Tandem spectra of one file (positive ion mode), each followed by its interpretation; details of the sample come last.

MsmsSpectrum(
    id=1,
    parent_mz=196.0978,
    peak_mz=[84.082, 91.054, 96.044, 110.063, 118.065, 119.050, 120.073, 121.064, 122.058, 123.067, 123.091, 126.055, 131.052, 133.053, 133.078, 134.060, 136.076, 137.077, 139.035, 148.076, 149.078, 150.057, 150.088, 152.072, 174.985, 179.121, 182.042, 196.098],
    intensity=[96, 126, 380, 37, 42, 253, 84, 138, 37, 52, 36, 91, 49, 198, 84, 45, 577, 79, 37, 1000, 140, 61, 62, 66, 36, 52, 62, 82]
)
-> Ion C10H14NO3+, likely [M+H]+ of C10H13NO3; structure open. Estimated probability 0.90. RT = 0.4 min.
Peaks:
196.098: precursor
152.072: C8H10NO2+ (C2H4O lost)
150.057: C8H8NO2+ (C2H6O lost)
148.076: C9H10NO+ (CH4O2 lost)
136.076: C8H10NO+ (C2H4O2 lost)
134.060: C8H8NO+ (C2H6O2 lost)
133.053: C8H7NO+•
126.055: C6H8NO2+ (C4H6O lost)
119.050: C8H7O+ (C2H7NO2 lost)
118.065: C8H8N+ (C2H6O3 lost)
96.044: C5H6NO+
91.054: C7H7+
84.082: C5H10N+

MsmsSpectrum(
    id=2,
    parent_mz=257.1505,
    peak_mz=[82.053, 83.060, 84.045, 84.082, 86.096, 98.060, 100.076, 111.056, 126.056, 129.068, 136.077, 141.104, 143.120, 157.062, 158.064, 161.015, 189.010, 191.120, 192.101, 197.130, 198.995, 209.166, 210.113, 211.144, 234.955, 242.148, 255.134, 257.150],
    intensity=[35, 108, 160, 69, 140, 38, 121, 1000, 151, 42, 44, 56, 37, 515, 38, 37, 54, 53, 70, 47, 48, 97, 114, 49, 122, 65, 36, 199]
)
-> Tentative composition C10H22N2NaO4+. The call may need more than this one scan. Estimated probability 0.64. RT = 0.6 min.
Candidates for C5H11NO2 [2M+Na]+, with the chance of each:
VALINE, CC(C)C(N)C(=O)O 9%
Norvaline, CCCC(N)C(=O)O 3%
something else 88%
Peaks:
257.150: precursor
211.144: C9H20N2NaO2+ (CH2O2 lost)
197.130: C10H17N2O2+ (H5NaO2 lost)
141.104: C7H13N2O+
136.077: C8H10NO+
126.056: C6H8NO2+
111.056: C5H7N2O+
100.076: C5H10NO+
86.096: C5H12N+
84.082: C5H10N+
84.045: C4H6NO+
83.060: C4H7N2+

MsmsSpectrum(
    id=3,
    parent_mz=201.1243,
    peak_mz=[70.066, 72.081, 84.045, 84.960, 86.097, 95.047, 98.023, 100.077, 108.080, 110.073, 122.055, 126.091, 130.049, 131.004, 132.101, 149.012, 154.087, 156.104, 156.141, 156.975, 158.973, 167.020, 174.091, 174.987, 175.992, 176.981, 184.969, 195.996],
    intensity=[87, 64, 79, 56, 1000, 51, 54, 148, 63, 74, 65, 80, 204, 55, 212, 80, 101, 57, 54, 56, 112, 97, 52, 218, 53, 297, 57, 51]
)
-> Ion C9H17N2O3+, likely [M+H]+ of C9H16N2O3; structure open. Estimated probability 0.78. RT = 0.6 min.
Peaks:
156.104: C8H14NO2+ (CH3NO lost)
154.087: C8H12NO2+ (CH5NO lost)
126.091: C7H12NO+ (C2H5NO2 lost)
108.080: C7H10N+ (C2H7NO3 lost)
100.077: C5H10NO+
86.097: C5H12N+
84.045: C4H6NO+
72.081: C4H10N+
70.066: C4H8N+

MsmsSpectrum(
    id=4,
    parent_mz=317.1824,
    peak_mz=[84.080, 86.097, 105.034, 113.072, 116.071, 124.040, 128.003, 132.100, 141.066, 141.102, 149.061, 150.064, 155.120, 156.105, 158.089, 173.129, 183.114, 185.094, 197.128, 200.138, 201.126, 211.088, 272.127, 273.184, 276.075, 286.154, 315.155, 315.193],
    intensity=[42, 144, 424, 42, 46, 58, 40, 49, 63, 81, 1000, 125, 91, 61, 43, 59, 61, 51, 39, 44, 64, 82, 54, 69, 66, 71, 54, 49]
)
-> Low-mass fragments fit 155.120 C8H15N2O+, 141.066 C6H9N2O2+, 86.097 C5H12N+. Formula: undetermined. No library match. RT = 0.7 min

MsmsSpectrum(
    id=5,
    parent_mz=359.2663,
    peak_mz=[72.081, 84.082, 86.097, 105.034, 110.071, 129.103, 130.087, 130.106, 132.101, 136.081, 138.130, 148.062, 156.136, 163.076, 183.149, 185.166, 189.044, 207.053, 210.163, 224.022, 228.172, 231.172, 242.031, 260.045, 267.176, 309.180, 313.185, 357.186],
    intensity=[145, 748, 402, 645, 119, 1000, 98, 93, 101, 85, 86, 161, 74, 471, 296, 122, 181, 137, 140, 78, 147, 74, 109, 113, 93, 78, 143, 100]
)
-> Low-mass fragments fit 86.097 C5H12N+, 84.082 C5H10N+, 72.081 C4H10N+. Candidate ion formulas, none certain: C17H35N4O4+, score 0.18. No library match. RT = 0.8 min

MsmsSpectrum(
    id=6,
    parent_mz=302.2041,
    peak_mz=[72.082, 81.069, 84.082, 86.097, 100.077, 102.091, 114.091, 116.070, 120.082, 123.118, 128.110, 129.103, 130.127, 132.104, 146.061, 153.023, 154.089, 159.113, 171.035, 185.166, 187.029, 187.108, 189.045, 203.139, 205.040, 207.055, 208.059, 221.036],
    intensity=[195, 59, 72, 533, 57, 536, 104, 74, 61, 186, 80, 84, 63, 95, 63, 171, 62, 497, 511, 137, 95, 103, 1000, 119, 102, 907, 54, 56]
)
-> Low-mass fragments fit 86.097 C5H12N+, 84.082 C5H10N+, 72.082 C4H10N+. Formula: undetermined. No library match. RT = 0.8 min

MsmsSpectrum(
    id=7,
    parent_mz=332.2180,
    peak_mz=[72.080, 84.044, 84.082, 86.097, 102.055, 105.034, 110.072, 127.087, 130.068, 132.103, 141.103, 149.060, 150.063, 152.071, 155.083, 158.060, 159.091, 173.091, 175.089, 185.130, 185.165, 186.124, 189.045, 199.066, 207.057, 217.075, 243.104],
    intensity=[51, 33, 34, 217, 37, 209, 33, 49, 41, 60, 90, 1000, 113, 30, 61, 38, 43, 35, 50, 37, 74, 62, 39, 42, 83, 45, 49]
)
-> Tentative composition C15H30N3O5+. Estimated probability 0.54. RT = 0.8 min.
Peaks:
186.124: C8H16N3O2+
185.165: C10H21N2O+
175.089: C10H11N2O+
155.083: C7H11N2O2+
149.060: C9H9O2+
141.103: C7H13N2O+
132.103: C6H14NO2+
127.087: C6H11N2O+
105.034: C7H5O+
86.097: C5H12N+
72.080: C4H10N+

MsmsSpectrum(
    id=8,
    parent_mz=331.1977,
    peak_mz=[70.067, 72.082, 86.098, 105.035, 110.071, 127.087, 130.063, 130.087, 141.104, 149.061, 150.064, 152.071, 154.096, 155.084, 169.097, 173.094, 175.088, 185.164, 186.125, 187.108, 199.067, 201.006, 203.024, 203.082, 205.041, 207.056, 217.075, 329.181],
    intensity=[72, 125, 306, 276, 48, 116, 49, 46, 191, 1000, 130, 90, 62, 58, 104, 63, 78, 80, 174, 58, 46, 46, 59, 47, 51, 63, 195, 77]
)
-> Tentative composition C14H27N4O5+. The call may need more than this one scan. Estimated probability 0.60. RT = 0.9 min.
Peaks:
203.082: C11H11N2O2+
187.108: C8H15N2O3+
186.125: C8H16N3O2+
175.088: C10H11N2O+
173.094: C7H13N2O3+
169.097: C8H13N2O2+
152.071: C8H10NO2+
149.061: C9H9O2+
141.104: C7H13N2O+
130.087: C6H12NO2+
127.087: C6H11N2O+
110.071: C5H8N3+
105.035: C7H5O+
86.098: C5H12N+
72.082: C4H10N+

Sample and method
Organism: Homo sapiens
MS platform: impact
Sample metadata: material: feces; clinical group: healthy; method: C18 reverse phase, positive ESI, Bruker Maxis Impact; extract: methanol-water (1:1)
Study: SEED Grants - - Fecal
